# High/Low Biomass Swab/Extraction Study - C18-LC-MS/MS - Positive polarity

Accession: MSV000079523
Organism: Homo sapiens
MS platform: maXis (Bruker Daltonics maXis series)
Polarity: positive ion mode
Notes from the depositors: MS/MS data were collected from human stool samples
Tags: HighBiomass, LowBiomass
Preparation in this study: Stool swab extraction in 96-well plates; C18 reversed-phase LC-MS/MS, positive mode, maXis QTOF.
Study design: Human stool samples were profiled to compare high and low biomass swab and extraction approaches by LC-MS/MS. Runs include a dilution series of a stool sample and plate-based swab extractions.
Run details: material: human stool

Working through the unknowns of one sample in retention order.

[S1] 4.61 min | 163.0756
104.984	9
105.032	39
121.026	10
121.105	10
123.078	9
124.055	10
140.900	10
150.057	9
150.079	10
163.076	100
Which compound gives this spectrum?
Tentative composition C10H11O2+.

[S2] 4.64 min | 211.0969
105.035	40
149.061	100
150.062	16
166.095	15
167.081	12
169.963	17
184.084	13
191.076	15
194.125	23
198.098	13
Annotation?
Tentative composition C11H15O4+. Much of the strong signal is not assigned to this ion.

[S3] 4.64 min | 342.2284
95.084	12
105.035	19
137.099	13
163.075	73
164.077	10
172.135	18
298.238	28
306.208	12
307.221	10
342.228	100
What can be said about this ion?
Tentative composition C18H32NO5+. Confidence 0.81.
Peak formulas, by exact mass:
  95.084 = C7H11+
  163.075 = C10H11O2+
  298.238 = C17H32NO3+ (CO2 lost)
  306.208 = C18H28NO3+ (2 H2O lost)
  342.228 = precursor

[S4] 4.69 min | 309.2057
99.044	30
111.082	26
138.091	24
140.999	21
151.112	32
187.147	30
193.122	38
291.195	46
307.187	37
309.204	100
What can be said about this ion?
Tentative composition C18H29O4+. Much of the strong signal is not assigned to this ion.

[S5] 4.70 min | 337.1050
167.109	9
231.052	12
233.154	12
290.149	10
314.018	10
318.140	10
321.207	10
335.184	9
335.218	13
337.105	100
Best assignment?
Tentative composition C18H18NaO5+. This ion alone may not settle the call.

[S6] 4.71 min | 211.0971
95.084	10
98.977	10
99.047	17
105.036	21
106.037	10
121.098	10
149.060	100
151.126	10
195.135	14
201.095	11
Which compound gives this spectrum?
Ion C11H15O4+, likely [M+H]+ of C11H14O4; structure open. Confidence 0.72.
Ranked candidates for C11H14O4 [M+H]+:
  2-(2-Hydroxyethoxy)ethyl benzoate, O=C(OCCOCCO)c1ccccc1 38%
  none of these 62%
Peak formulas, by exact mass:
  95.084 = C7H11+
  149.060 = C9H9O2+ (C2H6O2 lost)

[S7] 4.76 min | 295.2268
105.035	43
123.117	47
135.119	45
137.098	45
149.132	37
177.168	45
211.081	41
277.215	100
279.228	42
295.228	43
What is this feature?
Composition C18H31O3+; not identified further. Much of the strong signal is not assigned to this ion.

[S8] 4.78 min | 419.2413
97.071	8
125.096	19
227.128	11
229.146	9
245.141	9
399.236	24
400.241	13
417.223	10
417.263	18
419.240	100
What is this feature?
Neutral losses: HF to 399.236. Formula: undetermined. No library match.

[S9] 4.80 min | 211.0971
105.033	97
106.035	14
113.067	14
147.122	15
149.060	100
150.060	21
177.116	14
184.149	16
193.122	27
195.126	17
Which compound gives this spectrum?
Tentative composition C11H15O4+. Much of the strong signal is not assigned to this ion.

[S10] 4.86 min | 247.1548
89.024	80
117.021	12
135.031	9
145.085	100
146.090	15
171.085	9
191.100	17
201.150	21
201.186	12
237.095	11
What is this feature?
Tentative composition C12H23O5+. Confidence 0.81.
Ranked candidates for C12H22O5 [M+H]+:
  butyl 2-(2-butoxy-2-oxoethoxy)acetate, CCCCOC(=O)COCC(=O)OCCCC 16%
  dibutyl (s)-malate, CCCCOC(=O)CC(O)C(=O)OCCCC 10%
  none of these 74%
Peak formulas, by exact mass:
  89.024 = C3H5O3+
  145.085 = C7H13O3+
  201.150 = C11H21O3+ (CH2O2 lost)

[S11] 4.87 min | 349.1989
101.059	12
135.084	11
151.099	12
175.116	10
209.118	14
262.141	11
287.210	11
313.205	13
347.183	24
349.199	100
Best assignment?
Tentative composition C18H30NaO5+. This ion alone may not settle the call.

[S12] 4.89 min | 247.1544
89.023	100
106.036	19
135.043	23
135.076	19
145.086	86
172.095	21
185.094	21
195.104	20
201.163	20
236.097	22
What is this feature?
Tentative composition C12H23O5+. Much of the strong signal is not assigned to this ion.

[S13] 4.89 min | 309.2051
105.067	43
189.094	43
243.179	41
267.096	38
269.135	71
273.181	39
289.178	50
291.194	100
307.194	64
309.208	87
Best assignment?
Tentative composition C18H29O4+. A better scan would help confirm this. Much of the strong signal is not assigned to this ion.

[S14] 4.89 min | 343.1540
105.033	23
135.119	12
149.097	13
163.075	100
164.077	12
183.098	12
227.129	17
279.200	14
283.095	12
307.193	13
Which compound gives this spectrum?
Ion C20H23O5+, likely [M+H]+ of C20H22O5; structure open. Confidence 0.76.
Ranked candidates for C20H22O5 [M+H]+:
  Di(propylene glycol) dibenzoate, CC(COCC(C)OC(=O)c1ccccc1)OC(=O)c1ccccc1 43%
  3-(3-benzoyloxypropoxy)propyl benzoate, O=C(OCCCOCCCOC(=O)c1ccccc1)c1ccccc1 12%
  2-(2-benzoyloxypropoxy)propyl benzoate, CC(COC(=O)c1ccccc1)OCC(C)OC(=O)c1ccccc1 6%
  none of these 39%
Peak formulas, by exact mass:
  105.033 = C7H5O+
  149.097 = C10H13O+
  163.075 = C10H11O2+
  227.129 = C12H19O4+
  283.095 = C17H15O4+ (C3H8O lost)

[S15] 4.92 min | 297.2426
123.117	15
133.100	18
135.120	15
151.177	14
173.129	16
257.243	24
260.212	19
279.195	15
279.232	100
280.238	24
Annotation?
A weak lead: FA 18:2;O, C18H32O3, [M+H]+. Much of the strong signal is not assigned to this ion.

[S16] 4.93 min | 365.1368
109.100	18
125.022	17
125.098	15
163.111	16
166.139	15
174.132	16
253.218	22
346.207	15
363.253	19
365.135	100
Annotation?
Composition C20H22NaO5+; not identified further. This ion alone may not settle the call. Much of the strong signal is not assigned to this ion.

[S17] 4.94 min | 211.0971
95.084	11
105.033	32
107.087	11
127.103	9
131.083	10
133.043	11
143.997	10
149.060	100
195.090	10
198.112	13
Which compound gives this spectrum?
Ion C11H15O4+, likely [M+H]+ of C11H14O4; structure open. Confidence 0.78.
Ranked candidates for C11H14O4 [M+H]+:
  2-(2-Hydroxyethoxy)ethyl benzoate, O=C(OCCOCCO)c1ccccc1 10%
  none of these 90%
Peak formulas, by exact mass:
  95.084 = C7H11+
  105.033 = C7H5O+
  107.087 = C8H11+
  149.060 = C9H9O2+ (C2H6O2 lost)

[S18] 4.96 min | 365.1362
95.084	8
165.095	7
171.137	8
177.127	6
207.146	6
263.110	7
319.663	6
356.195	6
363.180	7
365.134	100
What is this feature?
Tentative composition C20H22NaO5+. This ion alone may not settle the call.

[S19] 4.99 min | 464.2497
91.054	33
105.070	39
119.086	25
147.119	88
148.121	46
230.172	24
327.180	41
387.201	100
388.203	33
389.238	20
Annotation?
Tentative composition C21H38NO10+. The call may need more than this one scan.

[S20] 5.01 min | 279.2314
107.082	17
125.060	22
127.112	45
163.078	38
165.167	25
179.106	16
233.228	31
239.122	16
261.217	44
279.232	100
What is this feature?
Tentative composition C18H31O2+. Much of the strong signal is not assigned to this ion.

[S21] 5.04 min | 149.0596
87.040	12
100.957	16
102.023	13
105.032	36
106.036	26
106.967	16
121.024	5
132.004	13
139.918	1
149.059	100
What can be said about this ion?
Tentative composition C9H9O2+.

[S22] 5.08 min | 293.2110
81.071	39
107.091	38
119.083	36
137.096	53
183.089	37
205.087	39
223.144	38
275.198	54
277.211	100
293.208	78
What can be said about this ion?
Tentative composition C18H29O3+. Much of the strong signal is not assigned to this ion.

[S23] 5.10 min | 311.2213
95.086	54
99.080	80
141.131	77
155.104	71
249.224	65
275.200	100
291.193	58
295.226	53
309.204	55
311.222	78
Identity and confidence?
Tentative composition C18H31O4+. Much of the strong signal is not assigned to this ion.

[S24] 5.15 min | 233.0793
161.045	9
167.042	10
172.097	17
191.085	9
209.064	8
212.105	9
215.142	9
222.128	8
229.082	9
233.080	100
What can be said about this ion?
Tentative composition C11H14NaO4+. This ion alone may not settle the call.

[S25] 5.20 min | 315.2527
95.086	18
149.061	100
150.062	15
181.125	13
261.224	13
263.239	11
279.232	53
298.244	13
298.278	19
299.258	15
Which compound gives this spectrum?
Tentative composition C18H35O4+.

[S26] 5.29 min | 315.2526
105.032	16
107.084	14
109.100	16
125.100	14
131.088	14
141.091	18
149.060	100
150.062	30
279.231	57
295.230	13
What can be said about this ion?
Tentative composition C18H35O4+.

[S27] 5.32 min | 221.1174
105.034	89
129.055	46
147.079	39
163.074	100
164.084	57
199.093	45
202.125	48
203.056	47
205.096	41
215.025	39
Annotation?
Composition C13H17O3+; not identified further. Much of the strong signal is not assigned to this ion.

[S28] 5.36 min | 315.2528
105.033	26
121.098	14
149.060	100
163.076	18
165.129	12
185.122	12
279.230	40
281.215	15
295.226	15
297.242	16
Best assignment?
Ion C18H35O4+, likely [M+H]+ of C18H34O4; structure open.

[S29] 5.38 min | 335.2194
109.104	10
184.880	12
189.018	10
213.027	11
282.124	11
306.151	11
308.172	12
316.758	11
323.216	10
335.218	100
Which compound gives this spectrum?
Composition C18H32NaO4+; not identified further. This ion alone may not settle the call.

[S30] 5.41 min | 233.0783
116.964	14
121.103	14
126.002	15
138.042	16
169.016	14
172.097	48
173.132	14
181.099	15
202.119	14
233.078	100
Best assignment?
Tentative composition C11H14NaO4+. This ion alone may not settle the call. Much of the strong signal is not assigned to this ion.

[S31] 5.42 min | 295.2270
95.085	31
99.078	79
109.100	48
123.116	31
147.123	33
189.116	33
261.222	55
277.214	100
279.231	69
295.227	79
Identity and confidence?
Composition C18H31O3+; not identified further.

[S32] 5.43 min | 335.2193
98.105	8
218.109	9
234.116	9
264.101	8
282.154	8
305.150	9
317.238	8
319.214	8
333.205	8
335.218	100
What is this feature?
Composition C18H32NaO4+; not identified further. This ion alone may not settle the call.

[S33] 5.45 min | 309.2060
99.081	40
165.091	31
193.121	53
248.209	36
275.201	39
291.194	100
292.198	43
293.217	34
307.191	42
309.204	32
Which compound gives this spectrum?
Tentative composition C18H29O4+.

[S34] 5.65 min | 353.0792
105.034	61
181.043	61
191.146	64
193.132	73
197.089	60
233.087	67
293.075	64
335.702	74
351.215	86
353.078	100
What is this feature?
Tentative composition C18H18KO5+. This ion alone may not settle the call. Much of the strong signal is not assigned to this ion.
